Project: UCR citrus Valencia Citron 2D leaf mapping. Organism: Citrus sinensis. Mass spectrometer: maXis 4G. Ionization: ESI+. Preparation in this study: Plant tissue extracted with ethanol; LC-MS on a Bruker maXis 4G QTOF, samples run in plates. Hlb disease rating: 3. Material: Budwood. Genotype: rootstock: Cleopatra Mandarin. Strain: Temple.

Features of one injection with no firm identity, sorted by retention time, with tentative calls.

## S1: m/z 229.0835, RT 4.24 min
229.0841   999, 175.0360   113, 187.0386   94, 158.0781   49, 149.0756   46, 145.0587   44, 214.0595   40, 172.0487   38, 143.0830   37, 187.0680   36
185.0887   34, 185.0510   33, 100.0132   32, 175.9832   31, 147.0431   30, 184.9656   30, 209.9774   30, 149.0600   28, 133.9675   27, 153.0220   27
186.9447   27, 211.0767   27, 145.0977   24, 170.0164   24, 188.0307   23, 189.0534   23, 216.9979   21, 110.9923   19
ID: Losses from the precursor: C3H2O3 to 143.0830. The ion is C14H13O3+. A better scan would help confirm this.

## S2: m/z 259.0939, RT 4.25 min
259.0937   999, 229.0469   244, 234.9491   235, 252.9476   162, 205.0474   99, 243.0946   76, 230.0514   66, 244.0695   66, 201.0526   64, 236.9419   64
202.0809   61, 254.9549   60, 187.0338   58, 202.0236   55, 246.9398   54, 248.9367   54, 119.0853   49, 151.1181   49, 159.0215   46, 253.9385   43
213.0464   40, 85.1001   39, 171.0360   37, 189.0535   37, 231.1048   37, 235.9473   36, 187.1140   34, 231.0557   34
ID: Fragments: 229.0469 C11H10NaO4+, 205.0474 C9H10NaO4+, 119.0853 C9H11+. Best ion formula, uncertain: C13H16NaO4+.

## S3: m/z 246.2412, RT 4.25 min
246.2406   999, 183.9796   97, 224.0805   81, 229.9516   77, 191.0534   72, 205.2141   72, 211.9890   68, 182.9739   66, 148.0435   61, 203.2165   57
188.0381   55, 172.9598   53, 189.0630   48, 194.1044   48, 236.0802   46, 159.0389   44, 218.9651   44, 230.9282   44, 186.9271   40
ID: Best ion formula, uncertain: C14H32NO2+. A better scan would help confirm this.

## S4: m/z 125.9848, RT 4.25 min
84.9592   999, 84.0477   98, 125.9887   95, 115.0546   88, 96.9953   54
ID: Reads as inorganic or metal-containing ion. A better scan would help confirm this. Estimated probability 0.74.

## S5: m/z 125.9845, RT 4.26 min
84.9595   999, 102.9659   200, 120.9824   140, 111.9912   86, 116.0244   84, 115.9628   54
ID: Reads as calcium adduct ion (CaC3H4NO2+). Estimated probability 0.89.

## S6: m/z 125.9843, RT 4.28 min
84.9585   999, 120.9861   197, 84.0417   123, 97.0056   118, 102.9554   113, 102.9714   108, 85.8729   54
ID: Reads as calcium adduct ion (CaC3H4NO2+). Estimated probability 0.89.

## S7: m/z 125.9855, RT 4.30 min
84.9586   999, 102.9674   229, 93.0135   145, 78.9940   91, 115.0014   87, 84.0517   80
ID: Reads as calcium adduct ion (CaC3H4NO2+). A better scan would help confirm this. Estimated probability 0.88.

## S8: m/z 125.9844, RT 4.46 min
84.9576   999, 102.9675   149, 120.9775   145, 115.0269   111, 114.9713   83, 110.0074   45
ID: Reads as calcium adduct ion (CaC3H4NO2+). Estimated probability 0.89.
